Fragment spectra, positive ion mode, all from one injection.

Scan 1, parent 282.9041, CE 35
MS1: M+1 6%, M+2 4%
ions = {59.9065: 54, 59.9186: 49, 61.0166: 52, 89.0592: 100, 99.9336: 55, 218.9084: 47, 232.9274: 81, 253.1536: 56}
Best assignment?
Likely inorganic or metal-containing ion. tR 896 s.

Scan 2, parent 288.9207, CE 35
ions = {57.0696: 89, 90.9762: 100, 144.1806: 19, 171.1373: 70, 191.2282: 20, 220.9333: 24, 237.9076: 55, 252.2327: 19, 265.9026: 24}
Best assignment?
Unknown. tR 897 s.

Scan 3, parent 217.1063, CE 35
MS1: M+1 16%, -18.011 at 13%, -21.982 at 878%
ions = {55.0540: (92, "C4H7+ (loss of C6H10O5)"), 83.0487: (56, "C5H7O+ (loss of C5H10O4)"), 111.0435: (100, "C6H7O2+ (loss of C4H10O3)"), 155.0698: (87, "C8H11O3+ (loss of C2H6O2)")}
What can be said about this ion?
Ion formula probably C10H17O5+. tR 897 s.
Possible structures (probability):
- 0.21 Lactone G (AA-DEG), O=C1CCCCC(=O)OCCOCCO1 as [M+H]+
- 0.17 bis(2-hydroxyethyl) hexanedioate, O=C(CCCCC(=O)OCCO)OCCO as [M+H-H2O]+
- 0.62 something else

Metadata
Organism: Homo sapiens
Mass spectrometer: Obitrap ID-X Tribrid
Study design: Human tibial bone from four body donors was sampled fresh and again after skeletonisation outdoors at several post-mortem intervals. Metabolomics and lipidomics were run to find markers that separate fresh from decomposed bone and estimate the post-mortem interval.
Time: 219 days post-mortem
Clinical group: deceased body donor
Material: tibial bone
Decomposition stage: Skeletonised
Method: HILIC, positive ESI, metabolomics
Dataset: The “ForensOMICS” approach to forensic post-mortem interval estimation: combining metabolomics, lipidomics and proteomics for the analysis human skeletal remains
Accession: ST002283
